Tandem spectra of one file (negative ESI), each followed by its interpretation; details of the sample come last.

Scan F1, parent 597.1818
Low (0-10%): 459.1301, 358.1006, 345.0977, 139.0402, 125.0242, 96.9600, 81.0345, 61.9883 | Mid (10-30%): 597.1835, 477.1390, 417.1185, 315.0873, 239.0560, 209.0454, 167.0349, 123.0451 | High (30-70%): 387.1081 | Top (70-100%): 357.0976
Tentatively Phloretin + C-Hex, C-Hex, O=C(CCc1ccc(O)cc1)c1c(O)c(C2OC(CO)C(O)C(O)C2O)c(O)c(C2OC(CO)C(O)C(O)C2O)c1O (C27H34O15, [M-H]-). Collision energy 27.5.
Annotated peaks: 597.1835: precursor; 459.1301: C23H23O10-; 387.1081: C20H19O8-; 357.0976: C19H17O7-; 345.0977: C18H17O7-; 315.0873: C17H15O6-; 239.0560: C11H11O6-; 209.0454: C10H9O5-; 167.0349: C8H7O4-; 139.0402: C7H7O3-; 125.0242: C6H5O3-; 123.0451: C7H7O2-; 81.0345: C5H5O-
Chance of each structure for C27H34O15 [M-H]-: Phloretin + C-Hex, C-Hex, O=C(CCc1ccc(O)cc1)c1c(O)c(C2OC(CO)C(O)C(O)C2O)c(O)c(C2OC(CO)C(O)C(O)C2O)c1O: 0.53; not listed: 0.47

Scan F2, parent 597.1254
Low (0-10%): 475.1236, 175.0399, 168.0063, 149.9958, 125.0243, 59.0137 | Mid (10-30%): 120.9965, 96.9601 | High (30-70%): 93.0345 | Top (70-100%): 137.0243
Ion formula probably C29H25O14-. Collision energy 27.5.
Annotated peaks: 175.0399: C10H7O3-; 137.0243: C7H5O3-; 125.0243: C6H5O3-; 93.0345: C6H5O-; 59.0137: C2H3O2-

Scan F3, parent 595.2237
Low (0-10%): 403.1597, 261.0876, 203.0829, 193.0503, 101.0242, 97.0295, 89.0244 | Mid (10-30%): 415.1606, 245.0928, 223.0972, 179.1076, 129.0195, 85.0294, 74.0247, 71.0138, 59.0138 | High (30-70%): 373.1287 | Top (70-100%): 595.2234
Precursor loses C6H12O6 to 415.1606. Small ions: 129.0195 C5H5O4-, 101.0242 C4H5O3-, 97.0295 C5H5O2-, 89.0244 C3H5O3-, 85.0294 C4H5O2-, 74.0247 C2H4NO2-, 71.0138 C3H3O2-, 59.0138 C2H3O2-. No confident formula. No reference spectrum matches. Collision energy 27.5.

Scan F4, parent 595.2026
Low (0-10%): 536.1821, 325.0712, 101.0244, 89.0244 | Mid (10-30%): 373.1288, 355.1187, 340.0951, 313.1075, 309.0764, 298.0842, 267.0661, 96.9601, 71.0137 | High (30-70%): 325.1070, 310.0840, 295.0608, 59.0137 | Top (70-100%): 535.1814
Ion formula probably C28H35O14-. Collision energy 27.5.

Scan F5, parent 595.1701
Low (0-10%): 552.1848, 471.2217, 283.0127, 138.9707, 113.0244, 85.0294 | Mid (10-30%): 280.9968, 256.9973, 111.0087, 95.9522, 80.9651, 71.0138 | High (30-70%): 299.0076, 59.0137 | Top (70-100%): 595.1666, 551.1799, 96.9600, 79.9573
Precursor loses CO2 to 551.1799. Small ions: 113.0244 C5H5O3-, 111.0087 C5H3O3-, 85.0294 C4H5O2-, 71.0138 C3H3O2-, 59.0137 C2H3O2-. No confident formula. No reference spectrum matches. Collision energy 27.5.

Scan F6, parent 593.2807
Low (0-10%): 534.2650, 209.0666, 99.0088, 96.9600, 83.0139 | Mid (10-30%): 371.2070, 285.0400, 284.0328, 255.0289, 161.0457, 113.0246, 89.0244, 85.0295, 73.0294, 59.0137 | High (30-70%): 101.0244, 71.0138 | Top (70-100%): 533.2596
C27H45O14-; most likely C25H42O12 as [M+CH3COO]-. No structure assigned. Collision energy 27.5.
Annotated peaks: 284.0328: C15H8O6-•; 209.0666: C7H13O7-; 161.0457: C6H9O5-; 113.0246: C5H5O3-; 101.0244: C4H5O3-; 99.0088: C4H3O3-; 89.0244: C3H5O3-; 85.0295: C4H5O2-; 83.0139: C4H3O2-; 73.0294: C3H5O2-; 71.0138: C3H3O2-; 59.0137: C2H3O2-

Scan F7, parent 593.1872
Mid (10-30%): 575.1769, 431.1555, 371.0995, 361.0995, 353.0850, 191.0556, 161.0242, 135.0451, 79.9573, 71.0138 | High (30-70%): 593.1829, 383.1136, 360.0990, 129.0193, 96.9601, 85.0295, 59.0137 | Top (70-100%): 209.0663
Precursor loses H2O to 575.1769. Small ions: 85.0295 C4H5O2-, 71.0138 C3H3O2-, 59.0137 C2H3O2-. No confident formula. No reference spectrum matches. Collision energy 27.5.

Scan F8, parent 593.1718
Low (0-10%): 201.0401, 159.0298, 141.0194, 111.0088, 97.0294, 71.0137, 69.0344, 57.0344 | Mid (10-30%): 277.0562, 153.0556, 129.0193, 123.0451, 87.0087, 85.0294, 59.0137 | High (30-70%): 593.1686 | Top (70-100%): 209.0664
Ion formula probably C24H33O17-. Collision energy 27.5.
Annotated peaks: 593.1686: precursor; 277.0562: C10H13O9-; 209.0664: C7H13O7-; 201.0401: C8H9O6-; 159.0298: C6H7O5-; 153.0556: C8H9O3-; 141.0194: C6H5O4-; 129.0193: C5H5O4-; 123.0451: C7H7O2-; 111.0088: C5H3O3-; 97.0294: C5H5O2-; 87.0087: C3H3O3-; 85.0294: C4H5O2-; 71.0137: C3H3O2-; 69.0344: C4H5O-; 59.0137: C2H3O2-; 57.0344: C3H5O-

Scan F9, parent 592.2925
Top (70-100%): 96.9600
Formula candidates: C24H51NO11PS-, score 0.60. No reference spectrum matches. Collision energy 27.5.

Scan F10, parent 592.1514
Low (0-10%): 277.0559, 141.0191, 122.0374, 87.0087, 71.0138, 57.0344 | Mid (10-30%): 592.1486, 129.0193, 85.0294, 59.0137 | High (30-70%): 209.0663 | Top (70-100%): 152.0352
Ion formula probably C23H30NO17-. Collision energy 27.5.
Annotated peaks: 592.1486: precursor; 209.0663: C7H13O7-; 152.0352: C7H6NO3-; 141.0191: C6H5O4-; 129.0193: C5H5O4-; 87.0087: C3H3O3-; 85.0294: C4H5O2-; 71.0138: C3H3O2-; 59.0137: C2H3O2-; 57.0344: C3H5O-

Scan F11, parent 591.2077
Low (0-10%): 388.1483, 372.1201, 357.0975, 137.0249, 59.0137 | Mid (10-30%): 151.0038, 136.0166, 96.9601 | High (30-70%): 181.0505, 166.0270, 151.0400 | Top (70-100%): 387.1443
C29H35O13-; most likely C29H36O13 as [M-H]-. No structure assigned. Likely class: Lignan glycosides. Collision energy 27.5.
Annotated peaks: 181.0505: C9H9O4-; 166.0270: C8H6O4-•; 151.0400: C8H7O3-; 137.0249: C7H5O3-; 136.0166: C7H4O3-•; 59.0137: C2H3O2-

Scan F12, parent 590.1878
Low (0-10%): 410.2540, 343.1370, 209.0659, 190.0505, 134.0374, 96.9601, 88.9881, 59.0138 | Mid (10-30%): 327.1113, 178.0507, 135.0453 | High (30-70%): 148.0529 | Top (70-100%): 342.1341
C28H32NO13-; most likely C28H33NO13 as [M-H]-. No structure assigned. Collision energy 27.5.

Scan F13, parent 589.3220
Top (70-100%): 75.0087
Ion formula probably C29H49O12-. Collision energy 27.5.
Annotated peaks: 75.0087: C2H3O3-

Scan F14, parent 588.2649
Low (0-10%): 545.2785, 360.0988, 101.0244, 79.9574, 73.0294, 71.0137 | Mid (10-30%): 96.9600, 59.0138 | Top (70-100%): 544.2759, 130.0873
Precursor loses CO2 to 544.2759. Small ions: 130.0873 C6H12NO2-, 73.0294 C3H5O2-, 71.0137 C3H3O2-, 59.0138 C2H3O2-. Formula candidates: C31H42NO8S-, score 0.08. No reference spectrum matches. Collision energy 27.5.

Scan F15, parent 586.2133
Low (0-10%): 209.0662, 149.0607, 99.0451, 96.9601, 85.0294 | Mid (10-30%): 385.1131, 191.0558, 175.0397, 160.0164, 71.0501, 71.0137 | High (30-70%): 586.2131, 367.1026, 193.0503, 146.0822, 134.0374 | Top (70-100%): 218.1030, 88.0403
Small ions: 146.0822 C6H12NO3-, 99.0451 C5H7O2-, 88.0403 C3H6NO2-, 85.0294 C4H5O2-, 71.0501 C4H7O-, 71.0137 C3H3O2-. No confident formula. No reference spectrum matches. Collision energy 27.5.

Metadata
Species named by the depositors: Bassia scoparia
MS platform: Q Exactive
Title: Reference metabolome of Bassia scoparia, several tissues, redundant spectra removed
